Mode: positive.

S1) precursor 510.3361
x 239.1426, relInt 999, annotation C17H19O+; x 343.2065, relInt 853, annotation C25H27O+; x 191.1429, relInt 614, annotation C13H19O+; x 295.2054, relInt 322, annotation C21H27O+; x 187.1089, relInt 117; x 296.2109, relInt 109; x 217.1578, relInt 97, annotation C15H21O+; x 415.2628, relInt 93, annotation C29H35O2+ (loss of C6H9N); x 281.1488, relInt 80; x 228.0856, relInt 69; x 344.2012, relInt 69, annotation C24H26NO+; x 265.1633, relInt 64; x 192.1443, relInt 62; x 240.1466, relInt 62
Annotation: Ion C35H44NO2+, likely [M+NH4]+ of C35H40O2; structure open. Confidence 0.82. It comes off at 8.3 min.

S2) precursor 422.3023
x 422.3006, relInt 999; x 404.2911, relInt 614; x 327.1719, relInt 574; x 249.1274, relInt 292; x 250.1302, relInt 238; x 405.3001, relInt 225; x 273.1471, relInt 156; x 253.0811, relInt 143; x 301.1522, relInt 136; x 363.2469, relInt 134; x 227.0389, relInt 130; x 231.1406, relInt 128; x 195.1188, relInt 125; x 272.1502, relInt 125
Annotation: Neutral losses: H2O to 404.2911. It comes off at 8.3 min.

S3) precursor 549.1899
x 395.0550, relInt 999, annotation C17H19N2O3S3+; x 228.0682, relInt 776, annotation C10H14NO3S+; x 377.0433, relInt 586, annotation C17H17N2O2S3+; x 396.0574, relInt 319; x 167.9935, relInt 312, annotation C7H6NS2+; x 184.0468, relInt 220, annotation C5H14NO2S2+; x 382.2099, relInt 193; x 397.0496, relInt 131; x 379.0355, relInt 118, annotation C17H17NO3S3+•; x 224.0181, relInt 116; x 378.1559, relInt 108, annotation C20H28NO2S2+; x 398.0414, relInt 99; x 380.0847, relInt 86; x 368.0280, relInt 79
Annotation: Tentative composition C27H37N2O4S3+. Confidence 0.58. It comes off at 8.4 min.

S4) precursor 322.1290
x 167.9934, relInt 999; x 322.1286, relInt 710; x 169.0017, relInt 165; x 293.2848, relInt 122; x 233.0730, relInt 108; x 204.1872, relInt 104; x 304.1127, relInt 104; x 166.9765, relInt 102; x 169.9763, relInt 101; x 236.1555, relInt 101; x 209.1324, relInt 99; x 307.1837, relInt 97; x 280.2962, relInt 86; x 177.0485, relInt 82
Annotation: Formula candidates: C17H24NOS2+, score 0.08. It comes off at 8.4 min.

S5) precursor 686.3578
x 669.3277, relInt 999, annotation C34H55O9P2+ (loss of NH3); x 613.2701, relInt 965, annotation C30H47O9P2+ (loss of C4H11N); x 369.1821, relInt 614, annotation C19H30O5P+; x 670.3312, relInt 345; x 614.2673, relInt 292; x 557.2145, relInt 289; x 283.1131, relInt 145; x 370.1791, relInt 129; x 313.1165, relInt 112; x 558.2123, relInt 107, annotation C26H40O9P2+•; x 227.0526, relInt 96; x 383.2065, relInt 90; x 671.3195, relInt 68; x 559.2139, relInt 67
Annotation: Ion C34H58NO9P2+, likely [M+NH4]+ of C34H54O9P2; structure open. A better scan would help confirm this. Confidence 0.74. It comes off at 8.3 min.

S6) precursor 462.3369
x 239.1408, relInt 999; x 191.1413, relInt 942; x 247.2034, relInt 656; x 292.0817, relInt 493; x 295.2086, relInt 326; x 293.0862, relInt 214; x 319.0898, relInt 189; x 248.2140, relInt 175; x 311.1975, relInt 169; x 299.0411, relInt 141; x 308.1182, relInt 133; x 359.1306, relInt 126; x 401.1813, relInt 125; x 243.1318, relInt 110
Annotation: Tentative composition C31H44NO2+. A better scan would help confirm this. It comes off at 8.4 min.

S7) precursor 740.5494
x 309.2784, relInt 999, annotation C20H37O2+; x 310.2804, relInt 218; x 601.5186, relInt 86; x 602.5198, relInt 68; x 597.4796, relInt 46
Annotation: Ion C38H78NO12+, likely [M+NH4]+ of C38H74O12; structure open. A better scan would help confirm this. Confidence 0.85. It comes off at 8.5 min.
Ranked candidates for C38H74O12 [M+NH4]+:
- CCCCCCCCC=CCCCCCCCC(=O)OCCOCCOCCOCCOCCOCCOCCOCCOCCOCCO (in silico) (0.18)
- other (0.82)

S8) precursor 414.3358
x 191.1432, relInt 999, annotation C13H19O+; x 247.2040, relInt 340; x 192.1464, relInt 194
Annotation: Tentative composition C27H44NO2+. A better scan would help confirm this. Confidence 0.87. It comes off at 8.4 min.

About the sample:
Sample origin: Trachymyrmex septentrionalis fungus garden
Mass spectrometer: maXis
Method: C18 reversed phase, ESI, maXis Q-TOF
Material: fungus garden
Extract: dichloromethane/methanol
Title: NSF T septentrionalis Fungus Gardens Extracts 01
